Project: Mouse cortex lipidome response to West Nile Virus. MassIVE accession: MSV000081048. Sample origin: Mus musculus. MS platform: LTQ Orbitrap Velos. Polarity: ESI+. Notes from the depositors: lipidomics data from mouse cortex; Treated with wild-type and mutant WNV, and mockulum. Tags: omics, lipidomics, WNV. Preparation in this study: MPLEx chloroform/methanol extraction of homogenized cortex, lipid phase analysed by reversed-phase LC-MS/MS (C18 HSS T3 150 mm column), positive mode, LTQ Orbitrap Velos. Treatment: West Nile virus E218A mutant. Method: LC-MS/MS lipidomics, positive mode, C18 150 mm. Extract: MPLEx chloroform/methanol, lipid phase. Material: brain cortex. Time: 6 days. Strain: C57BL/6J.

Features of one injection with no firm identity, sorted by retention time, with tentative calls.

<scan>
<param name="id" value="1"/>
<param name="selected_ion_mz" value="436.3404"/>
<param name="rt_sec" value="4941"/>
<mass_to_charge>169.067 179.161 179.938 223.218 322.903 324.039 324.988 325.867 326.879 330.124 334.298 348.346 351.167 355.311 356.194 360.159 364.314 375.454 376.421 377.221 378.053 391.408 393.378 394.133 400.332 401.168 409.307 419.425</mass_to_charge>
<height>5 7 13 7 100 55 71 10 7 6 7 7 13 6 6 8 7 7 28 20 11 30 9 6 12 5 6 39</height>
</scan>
Tentative composition C26H46NO4+. Much of the strong signal is not assigned to this ion.

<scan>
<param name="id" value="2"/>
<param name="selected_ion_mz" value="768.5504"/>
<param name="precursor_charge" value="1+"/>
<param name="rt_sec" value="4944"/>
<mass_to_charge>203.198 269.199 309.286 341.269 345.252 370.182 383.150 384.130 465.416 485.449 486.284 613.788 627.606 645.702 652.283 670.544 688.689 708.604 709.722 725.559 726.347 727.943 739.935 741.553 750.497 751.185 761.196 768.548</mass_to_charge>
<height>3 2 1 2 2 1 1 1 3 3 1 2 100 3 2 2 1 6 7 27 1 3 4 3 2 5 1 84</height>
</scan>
Tentative composition C43H79NO8P+. Much of the strong signal is not assigned to this ion.

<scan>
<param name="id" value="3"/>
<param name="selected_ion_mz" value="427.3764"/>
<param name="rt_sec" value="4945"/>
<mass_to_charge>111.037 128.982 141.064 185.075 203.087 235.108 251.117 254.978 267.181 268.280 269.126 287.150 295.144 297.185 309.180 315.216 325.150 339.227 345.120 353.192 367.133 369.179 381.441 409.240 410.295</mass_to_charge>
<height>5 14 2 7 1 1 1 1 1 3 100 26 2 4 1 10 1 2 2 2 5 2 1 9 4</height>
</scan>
Composition C26H51O4+; not identified further. This scan alone may not settle the call. Much of the strong signal is not assigned to this ion.
